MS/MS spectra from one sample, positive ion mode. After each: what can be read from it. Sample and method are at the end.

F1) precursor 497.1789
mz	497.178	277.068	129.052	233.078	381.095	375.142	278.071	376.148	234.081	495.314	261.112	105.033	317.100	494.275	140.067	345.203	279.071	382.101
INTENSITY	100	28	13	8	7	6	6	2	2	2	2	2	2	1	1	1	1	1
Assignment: C25H30NaO9+; most likely C25H30O9 as [M+Na]+. No structure assigned. Likely class: Benzene and substituted derivatives. Retention time: 341 s.

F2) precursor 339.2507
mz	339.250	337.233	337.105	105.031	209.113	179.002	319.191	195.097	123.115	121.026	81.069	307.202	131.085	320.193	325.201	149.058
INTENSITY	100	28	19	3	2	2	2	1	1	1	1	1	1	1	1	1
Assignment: The ion is C18H36NaO4+. This ion alone may not settle the call. Retention time: 370 s.

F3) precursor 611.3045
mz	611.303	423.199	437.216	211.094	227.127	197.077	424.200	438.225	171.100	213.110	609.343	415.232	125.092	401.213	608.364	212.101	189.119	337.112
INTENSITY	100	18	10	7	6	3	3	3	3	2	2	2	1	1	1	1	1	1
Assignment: Ion formula probably C29H48NaO12+. Retention time: 335 s.

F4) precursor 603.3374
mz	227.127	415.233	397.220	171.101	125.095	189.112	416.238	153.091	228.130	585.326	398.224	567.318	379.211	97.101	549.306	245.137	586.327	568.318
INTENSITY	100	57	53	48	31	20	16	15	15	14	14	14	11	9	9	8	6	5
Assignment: Precursor loses H2O to 585.326, 2 H2O to 567.318. Ion formula probably C30H51O12+. Retention time: 346 s.

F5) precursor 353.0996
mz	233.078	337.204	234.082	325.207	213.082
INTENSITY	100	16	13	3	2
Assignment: C18H18NaO6+; most likely C18H18O6 as [M+Na]+. No structure assigned. Retention time: 371 s.
Candidates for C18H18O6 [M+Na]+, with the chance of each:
  0.07 4-(2-hydroxybenzoyl)oxybutyl 2-hydroxybenzoate, O=C(OCCCCOC(=O)c1ccccc1O)c1ccccc1O (in silico)
  0.05 3-(2-hydroxybenzoyl)oxybutyl 2-hydroxybenzoate, CC(CCOC(=O)c1ccccc1O)OC(=O)c1ccccc1O
  0.88 something else

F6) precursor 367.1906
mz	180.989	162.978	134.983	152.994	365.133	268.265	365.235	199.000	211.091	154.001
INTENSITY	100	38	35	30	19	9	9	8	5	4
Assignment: C16H32O7P+; most likely C16H31O7P as [M+H]+. No structure assigned. A better scan would help confirm this. Retention time: 344 s.

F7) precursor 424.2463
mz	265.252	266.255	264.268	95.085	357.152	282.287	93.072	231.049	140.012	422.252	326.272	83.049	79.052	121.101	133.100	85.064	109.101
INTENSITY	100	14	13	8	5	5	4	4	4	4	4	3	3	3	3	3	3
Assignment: Formula candidates: C21H34N3O6+ (score 0.08, explains 77%). Retention time: 376 s.

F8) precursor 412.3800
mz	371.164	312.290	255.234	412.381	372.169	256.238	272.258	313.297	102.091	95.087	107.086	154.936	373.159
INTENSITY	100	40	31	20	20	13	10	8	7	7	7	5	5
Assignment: C25H50NO3+; most likely C25H49NO3 as [M+H]+. No structure assigned. Some main peaks are unassigned, so the spectrum may be mixed. Retention time: 398 s.

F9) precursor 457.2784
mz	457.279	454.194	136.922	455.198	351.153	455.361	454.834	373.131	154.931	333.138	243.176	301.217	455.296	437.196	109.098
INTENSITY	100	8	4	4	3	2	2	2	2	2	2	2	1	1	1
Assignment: Ion formula probably C22H42NaO8+. A better scan would help confirm this. Retention time: 399 s.

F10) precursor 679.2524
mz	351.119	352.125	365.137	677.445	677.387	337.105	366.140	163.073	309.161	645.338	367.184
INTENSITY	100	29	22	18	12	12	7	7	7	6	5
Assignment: Ion formula probably C38H40NaO10+. Retention time: 382 s.

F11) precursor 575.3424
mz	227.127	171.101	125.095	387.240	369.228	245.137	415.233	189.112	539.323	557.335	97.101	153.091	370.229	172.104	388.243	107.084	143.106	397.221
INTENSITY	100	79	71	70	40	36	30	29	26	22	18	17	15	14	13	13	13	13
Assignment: Precursor loses 2 H2O to 539.323. Ion formula probably C29H51O11+. Retention time: 341 s.

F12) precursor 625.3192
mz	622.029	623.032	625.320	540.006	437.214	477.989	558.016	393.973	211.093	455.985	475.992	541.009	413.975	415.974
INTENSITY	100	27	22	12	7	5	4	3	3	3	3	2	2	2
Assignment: Ion formula probably C30H50NaO12+. This ion alone may not settle the call. Some main peaks are unassigned, so the spectrum may be mixed. Retention time: 347 s.

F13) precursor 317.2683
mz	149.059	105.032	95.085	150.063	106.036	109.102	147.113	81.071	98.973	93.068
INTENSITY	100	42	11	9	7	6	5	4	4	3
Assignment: C18H37O4+; most likely C18H36O4 as [M+H]+. No structure assigned. Retention time: 372 s.

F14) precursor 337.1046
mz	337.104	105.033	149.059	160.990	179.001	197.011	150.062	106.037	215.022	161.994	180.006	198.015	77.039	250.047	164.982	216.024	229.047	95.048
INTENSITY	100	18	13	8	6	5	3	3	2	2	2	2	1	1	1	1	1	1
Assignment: [M+Na]+ of C18H18O5, probably Diethylene glycol dibenzoate, O=C(OCCOCCOC(=O)c1ccccc1)c1ccccc1. Likely class: Benzene and substituted derivatives. This ion alone may not settle the call. Retention time: 359 s.

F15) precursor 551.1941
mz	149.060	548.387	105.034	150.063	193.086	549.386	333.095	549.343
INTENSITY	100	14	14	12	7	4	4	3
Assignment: C30H31O10+; most likely C30H30O10 as [M+H]+. No structure assigned. Retention time: 400 s.
Candidates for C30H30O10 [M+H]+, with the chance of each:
  0.19 O=C(OCCOCCOC(=O)c1ccccc1C(=O)OCCOCCOC(=O)c1ccccc1)c1ccccc1 (in silico)
  0.81 something else

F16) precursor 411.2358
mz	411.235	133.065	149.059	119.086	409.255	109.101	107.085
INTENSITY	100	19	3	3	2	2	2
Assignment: Formula candidates: C22H35O7+ (score 0.20, explains 88%). Retention time: 367 s.

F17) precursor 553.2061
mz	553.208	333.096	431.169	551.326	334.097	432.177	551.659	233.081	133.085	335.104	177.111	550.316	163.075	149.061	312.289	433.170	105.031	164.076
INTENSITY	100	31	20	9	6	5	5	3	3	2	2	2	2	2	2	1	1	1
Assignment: Ion formula probably C28H34NaO10+. A better scan would help confirm this. Retention time: 406 s.
Candidates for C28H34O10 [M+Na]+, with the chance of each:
  0.34 bis[2-(2-benzoyloxyethoxy)ethyl] hexanedioate, O=C(CCCCC(=O)OCCOCCOC(=O)c1ccccc1)OCCOCCOC(=O)c1ccccc1
  0.66 something else

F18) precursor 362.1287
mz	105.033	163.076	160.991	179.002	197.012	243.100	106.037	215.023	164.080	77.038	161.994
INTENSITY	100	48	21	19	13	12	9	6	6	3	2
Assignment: Unknown. Retention time: 404 s.

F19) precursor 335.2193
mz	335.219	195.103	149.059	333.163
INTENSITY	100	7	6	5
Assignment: C18H32NaO4+; most likely C18H32O4 as [M+Na]+. No structure assigned. A better scan would help confirm this. Retention time: 349 s.

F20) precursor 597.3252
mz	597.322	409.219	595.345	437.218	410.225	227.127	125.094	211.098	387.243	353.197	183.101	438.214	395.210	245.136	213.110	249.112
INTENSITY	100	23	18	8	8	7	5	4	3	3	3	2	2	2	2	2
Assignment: Ion formula probably C29H50NaO11+. Retention time: 341 s.

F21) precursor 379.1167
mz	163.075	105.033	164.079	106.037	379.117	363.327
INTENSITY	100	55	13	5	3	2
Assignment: C20H20NaO6+; most likely C20H20O6 as [M+Na]+. No structure assigned. Likely class: Benzene and substituted derivatives. Retention time: 398 s.
Candidates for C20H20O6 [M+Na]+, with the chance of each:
  0.06 CC(COC(=O)C(C)OC(=O)c1ccccc1)OC(=O)c1ccccc1 (in silico)
  0.04 CC(COC(=O)c1ccccc1)OC(=O)C(C)OC(=O)c1ccccc1 (in silico)
  0.90 something else

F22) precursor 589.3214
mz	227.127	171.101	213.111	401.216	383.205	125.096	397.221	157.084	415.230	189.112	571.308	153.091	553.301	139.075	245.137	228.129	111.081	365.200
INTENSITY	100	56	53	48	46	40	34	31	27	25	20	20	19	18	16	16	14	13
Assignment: Precursor loses H2O to 571.308, 2 H2O to 553.301. Ion formula probably C29H49O12+. Retention time: 335 s.

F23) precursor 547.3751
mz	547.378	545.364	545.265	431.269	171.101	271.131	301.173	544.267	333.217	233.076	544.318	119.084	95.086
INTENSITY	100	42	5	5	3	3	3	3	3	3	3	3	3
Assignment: Low-mass fragments fit 95.086 C7H11+. Formula candidates: C29H56O7P+ (score 0.25, explains 79%). Retention time: 344 s.

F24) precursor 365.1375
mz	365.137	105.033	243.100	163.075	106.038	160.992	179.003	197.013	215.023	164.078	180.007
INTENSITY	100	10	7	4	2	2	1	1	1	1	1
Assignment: [M+Na]+ of C20H22O5; best candidate, uncertain: Di(propylene glycol) dibenzoate, CC(COCC(C)OC(=O)c1ccccc1)OC(=O)c1ccccc1. Likely class: Benzene and substituted derivatives. Retention time: 404 s.
Candidates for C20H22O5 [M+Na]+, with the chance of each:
  0.55 Di(propylene glycol) dibenzoate, CC(COCC(C)OC(=O)c1ccccc1)OC(=O)c1ccccc1
  0.16 2-(2-benzoyloxypropoxy)propyl benzoate, CC(COC(=O)c1ccccc1)OCC(C)OC(=O)c1ccccc1
  0.07 2-(1-benzoyloxypropan-2-yloxy)propyl benzoate, CC(COC(=O)c1ccccc1)OC(C)COC(=O)c1ccccc1
  0.22 something else

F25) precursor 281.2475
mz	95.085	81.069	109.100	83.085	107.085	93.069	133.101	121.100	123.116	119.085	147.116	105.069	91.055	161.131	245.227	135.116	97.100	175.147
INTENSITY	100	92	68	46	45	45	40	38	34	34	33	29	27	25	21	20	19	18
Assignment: Precursor loses 2 H2O to 245.227. Ion formula probably C18H33O2+. A better scan would help confirm this. Retention time: 363 s.

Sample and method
Organism: Homo sapiens
Instrument: maXis
Material: rectal swab
Clinical group: pregnant
Treatment: before probiotic supplement
Method: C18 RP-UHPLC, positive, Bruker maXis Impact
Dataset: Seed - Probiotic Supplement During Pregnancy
